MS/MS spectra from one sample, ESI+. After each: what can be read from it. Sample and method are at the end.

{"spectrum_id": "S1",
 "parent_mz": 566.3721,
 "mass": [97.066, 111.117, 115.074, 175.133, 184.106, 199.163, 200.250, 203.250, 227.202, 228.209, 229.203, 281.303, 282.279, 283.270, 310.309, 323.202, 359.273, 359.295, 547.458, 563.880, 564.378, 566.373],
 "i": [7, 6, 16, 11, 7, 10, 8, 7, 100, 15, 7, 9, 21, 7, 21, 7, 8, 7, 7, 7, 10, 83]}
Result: By mass alone: 111.117 C8H15+, 97.066 C6H9O+. RT 517 s.

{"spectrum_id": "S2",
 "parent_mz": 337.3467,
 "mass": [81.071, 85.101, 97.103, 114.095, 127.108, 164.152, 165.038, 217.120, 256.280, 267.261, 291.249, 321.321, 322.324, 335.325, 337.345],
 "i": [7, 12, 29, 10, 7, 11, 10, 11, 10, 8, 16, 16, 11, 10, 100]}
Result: Tentative composition C23H45O+. A better scan would help confirm this. RT 517 s.

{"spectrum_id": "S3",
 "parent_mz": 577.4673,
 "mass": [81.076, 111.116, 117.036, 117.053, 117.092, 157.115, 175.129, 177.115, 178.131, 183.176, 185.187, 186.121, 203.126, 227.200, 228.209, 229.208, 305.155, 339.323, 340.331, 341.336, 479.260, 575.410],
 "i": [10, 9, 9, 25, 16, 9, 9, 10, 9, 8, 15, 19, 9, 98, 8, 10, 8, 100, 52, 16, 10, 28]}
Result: Tentative composition C32H65O8+. A better scan would help confirm this. RT 518 s.

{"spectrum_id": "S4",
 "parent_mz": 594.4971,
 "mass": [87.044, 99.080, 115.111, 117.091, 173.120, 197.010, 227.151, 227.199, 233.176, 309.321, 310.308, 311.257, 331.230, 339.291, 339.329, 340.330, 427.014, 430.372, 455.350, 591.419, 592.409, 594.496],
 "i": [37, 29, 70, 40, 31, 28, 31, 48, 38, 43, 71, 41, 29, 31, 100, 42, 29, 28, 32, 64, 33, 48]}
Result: Tentative composition C32H68NO8+. A better scan would help confirm this. RT 518 s.

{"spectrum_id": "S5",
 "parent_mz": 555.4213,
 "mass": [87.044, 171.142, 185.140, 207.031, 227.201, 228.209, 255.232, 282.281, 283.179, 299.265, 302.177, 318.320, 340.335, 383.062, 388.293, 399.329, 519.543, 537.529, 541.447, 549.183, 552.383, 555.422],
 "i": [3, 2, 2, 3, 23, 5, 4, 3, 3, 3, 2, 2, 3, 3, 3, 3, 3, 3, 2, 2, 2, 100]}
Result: [M+Na]+ of C30H60O7; a weak lead is CCCCCCCCCCCC(=O)OCCOCCOCCOCCOCCOCCCCCCCC or something close to it. A better scan would help confirm this. (p = 0.59). RT 519 s.
Chance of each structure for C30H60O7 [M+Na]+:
  CCCCCCCCCCCC(=O)OCCOCCOCCOCCOCCOCCCCCCCC, p=0.59
  none of these, p=0.41
Fragment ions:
  87.044 C4H7O2+
  227.201 C14H27O2+
  255.232 C16H31O2+
  555.422 precursor

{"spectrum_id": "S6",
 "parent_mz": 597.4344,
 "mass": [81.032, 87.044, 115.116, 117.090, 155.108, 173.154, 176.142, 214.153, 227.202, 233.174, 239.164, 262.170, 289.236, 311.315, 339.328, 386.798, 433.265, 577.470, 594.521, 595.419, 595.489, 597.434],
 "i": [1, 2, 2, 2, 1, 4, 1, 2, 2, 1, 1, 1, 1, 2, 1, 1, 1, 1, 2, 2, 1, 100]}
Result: Tentative composition C32H62NaO8+. Another ion of the same compound would help confirm this. RT 520 s.

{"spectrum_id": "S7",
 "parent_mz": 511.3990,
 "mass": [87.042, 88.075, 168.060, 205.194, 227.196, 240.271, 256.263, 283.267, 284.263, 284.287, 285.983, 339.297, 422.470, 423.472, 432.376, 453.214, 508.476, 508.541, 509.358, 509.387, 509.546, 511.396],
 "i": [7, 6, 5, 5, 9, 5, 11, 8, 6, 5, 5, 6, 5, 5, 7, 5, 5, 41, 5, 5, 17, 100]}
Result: Tentative composition C28H56NaO6+. A better scan would help confirm this. RT 521 s.

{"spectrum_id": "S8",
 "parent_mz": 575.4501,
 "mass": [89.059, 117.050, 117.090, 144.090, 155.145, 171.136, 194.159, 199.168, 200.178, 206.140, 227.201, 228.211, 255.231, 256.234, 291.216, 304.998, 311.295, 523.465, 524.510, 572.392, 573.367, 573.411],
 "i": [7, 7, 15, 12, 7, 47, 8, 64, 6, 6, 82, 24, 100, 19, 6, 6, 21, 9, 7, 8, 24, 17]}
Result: Tentative composition C32H63O8+. (p = 0.57). RT 524 s.
Chance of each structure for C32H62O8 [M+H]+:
  CCCCCCCCCCCC(=O)OCCOCCOCCOCCOCCOC(=O)CCCCCCCCC, p=0.13
  CCCCCCCCCCCCCCCCCC(=O)OCCOCCOCCOCCOCCOC(=O)CCC, p=0.03
  none of these, p=0.84
Fragment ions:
  117.090 C6H13O2+
  199.168 C12H23O2+
  227.201 C14H27O2+
  255.231 C16H31O2+
  291.216 C15H31O5+
  311.295 C20H39O2+

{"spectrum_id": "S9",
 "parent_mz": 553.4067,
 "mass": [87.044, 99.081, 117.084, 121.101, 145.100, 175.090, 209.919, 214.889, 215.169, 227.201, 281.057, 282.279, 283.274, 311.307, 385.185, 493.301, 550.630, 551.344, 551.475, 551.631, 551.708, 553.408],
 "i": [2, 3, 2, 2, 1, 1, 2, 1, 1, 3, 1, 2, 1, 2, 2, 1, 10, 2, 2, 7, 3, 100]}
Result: Tentative composition C30H58NaO7+. Another ion of the same compound would help confirm this. RT 525 s.

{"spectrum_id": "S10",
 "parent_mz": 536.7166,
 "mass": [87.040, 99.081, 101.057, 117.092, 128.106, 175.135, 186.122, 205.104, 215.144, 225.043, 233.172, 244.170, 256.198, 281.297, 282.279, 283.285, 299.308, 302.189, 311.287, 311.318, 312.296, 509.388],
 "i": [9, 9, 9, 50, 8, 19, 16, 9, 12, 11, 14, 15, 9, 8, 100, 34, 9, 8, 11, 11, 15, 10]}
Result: By mass alone: 117.092 C6H13O2+, 99.081 C6H11O+. RT 525 s.

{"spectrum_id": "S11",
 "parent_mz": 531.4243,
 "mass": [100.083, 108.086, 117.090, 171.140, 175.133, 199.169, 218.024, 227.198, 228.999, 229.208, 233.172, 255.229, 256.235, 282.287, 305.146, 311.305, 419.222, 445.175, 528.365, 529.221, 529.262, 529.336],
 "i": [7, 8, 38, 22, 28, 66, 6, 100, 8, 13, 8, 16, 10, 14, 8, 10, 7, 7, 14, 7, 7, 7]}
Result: Tentative composition C30H59O7+. Much of the strong signal is not assigned to this ion. RT 526 s.

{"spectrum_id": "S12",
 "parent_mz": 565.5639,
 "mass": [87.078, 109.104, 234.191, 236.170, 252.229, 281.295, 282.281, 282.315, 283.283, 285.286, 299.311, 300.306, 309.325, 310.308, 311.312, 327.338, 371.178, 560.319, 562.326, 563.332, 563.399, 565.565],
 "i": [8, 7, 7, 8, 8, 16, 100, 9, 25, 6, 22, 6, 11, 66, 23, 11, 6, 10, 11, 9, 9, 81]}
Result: The ion is C36H73N2O2+. A better scan would help confirm this. RT 527 s.

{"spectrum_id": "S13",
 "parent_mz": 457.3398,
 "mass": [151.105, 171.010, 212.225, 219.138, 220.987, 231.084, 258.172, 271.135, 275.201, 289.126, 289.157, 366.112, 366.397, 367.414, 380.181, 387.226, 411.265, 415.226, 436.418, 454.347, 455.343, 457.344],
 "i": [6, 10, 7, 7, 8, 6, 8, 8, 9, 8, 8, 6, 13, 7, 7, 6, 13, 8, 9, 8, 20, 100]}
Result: Tentative composition C28H45N2O3+. A better scan would help confirm this. RT 532 s.

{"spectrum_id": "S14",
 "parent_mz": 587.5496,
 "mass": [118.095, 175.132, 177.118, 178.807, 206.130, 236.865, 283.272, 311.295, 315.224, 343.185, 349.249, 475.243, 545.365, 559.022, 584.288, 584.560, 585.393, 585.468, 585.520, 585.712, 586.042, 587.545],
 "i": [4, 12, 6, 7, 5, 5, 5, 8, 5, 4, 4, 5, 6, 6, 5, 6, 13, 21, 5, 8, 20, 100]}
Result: Tentative composition C36H72N2NaO2+. Another ion of the same compound would help confirm this. RT 534 s.

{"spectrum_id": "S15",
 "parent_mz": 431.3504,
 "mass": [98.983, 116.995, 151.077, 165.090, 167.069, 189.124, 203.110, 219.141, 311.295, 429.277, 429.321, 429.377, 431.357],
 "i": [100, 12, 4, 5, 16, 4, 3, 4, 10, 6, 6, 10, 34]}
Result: Tentative composition C28H47O3+. A better scan would help confirm this. Much of the strong signal is not assigned to this ion. RT 546 s.

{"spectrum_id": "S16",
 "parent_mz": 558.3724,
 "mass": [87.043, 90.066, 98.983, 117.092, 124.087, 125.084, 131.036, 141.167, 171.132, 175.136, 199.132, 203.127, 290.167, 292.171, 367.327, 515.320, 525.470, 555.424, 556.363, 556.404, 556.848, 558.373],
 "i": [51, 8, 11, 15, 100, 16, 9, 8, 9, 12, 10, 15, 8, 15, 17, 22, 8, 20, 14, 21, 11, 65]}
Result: By mass alone: 87.043 C4H7O2+. RT 548 s.

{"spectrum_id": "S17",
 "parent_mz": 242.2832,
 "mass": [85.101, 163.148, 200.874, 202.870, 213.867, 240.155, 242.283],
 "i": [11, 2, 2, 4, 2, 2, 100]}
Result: The ion is C16H36N+. RT 549 s.

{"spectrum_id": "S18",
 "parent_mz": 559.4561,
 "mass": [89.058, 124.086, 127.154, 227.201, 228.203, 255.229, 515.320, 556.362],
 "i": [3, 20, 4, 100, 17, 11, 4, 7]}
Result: The ion is C32H63O7+. A better scan would help confirm this. (p = 0.91). RT 552 s.
Chance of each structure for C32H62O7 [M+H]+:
  CCCCCCCCCCCC(=O)OCCOCCOCCOCCOC(=O)CCCCCCCCCCC, p=0.16
  none of these, p=0.84
Fragment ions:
  227.201 C14H27O2+

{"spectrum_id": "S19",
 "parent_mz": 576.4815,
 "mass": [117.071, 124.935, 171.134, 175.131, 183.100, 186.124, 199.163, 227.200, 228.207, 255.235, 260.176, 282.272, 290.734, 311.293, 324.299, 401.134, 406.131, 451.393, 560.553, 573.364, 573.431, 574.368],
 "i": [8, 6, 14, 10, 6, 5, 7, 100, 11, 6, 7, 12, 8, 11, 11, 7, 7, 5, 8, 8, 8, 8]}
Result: Tentative composition C32H66NO7+. A better scan would help confirm this. (p = 0.77). RT 554 s.
Fragment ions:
  227.200 C14H27O2+
  311.293 C20H39O2+

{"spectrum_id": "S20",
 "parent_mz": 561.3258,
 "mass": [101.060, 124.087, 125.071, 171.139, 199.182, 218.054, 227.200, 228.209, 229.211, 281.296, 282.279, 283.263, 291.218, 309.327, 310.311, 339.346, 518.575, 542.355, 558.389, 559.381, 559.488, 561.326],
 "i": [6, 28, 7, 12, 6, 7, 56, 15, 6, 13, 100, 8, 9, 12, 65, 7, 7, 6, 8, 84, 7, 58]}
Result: No confident match or formula. RT 555 s.

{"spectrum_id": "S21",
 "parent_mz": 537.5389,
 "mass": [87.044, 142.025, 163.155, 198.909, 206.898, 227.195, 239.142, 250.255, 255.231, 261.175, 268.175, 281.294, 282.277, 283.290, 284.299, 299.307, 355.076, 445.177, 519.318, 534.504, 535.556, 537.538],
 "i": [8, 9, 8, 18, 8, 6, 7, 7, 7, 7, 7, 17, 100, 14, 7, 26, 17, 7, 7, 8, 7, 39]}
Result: Tentative composition C34H69N2O2+. A better scan would help confirm this. (p = 0.78). RT 555 s.
Chance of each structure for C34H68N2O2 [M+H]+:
  N-[2-(hexadecanoylamino)ethyl]hexadecanamide, CCCCCCCCCCCCCCCC(=O)NCCNC(=O)CCCCCCCCCCCCCCC, p=0.21
  2-hexyl-N-[2-(2-hexyldecanoylamino)ethyl]decanamide, CCCCCCCCC(CCCCCC)C(=O)NCCNC(=O)C(CCCCCC)CCCCCCCC, p=0.04
  none of these, p=0.75
Fragment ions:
  87.044 C4H7O2+
  255.231 C16H31O2+
  281.294 C18H37N2+
  282.277 C18H36NO+
  537.538 precursor

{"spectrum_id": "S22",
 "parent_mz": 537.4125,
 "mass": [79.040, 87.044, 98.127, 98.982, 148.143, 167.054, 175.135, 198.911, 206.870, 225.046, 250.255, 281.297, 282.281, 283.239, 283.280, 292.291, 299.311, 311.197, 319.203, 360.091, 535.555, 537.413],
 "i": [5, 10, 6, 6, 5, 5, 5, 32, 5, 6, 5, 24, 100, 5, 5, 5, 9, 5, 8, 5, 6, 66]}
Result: Tentative composition C30H58NaO6+. Another ion of the same compound would help confirm this. Much of the strong signal is not assigned to this ion. RT 555 s.

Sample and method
Species: Homo sapiens
Mass spectrometer: maXis
Study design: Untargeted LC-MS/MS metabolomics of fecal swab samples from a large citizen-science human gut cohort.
Clinical group: healthy
Extract: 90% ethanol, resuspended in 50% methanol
Material: feces
Data set: AmericanGut3K dataset
Tags: Fecal
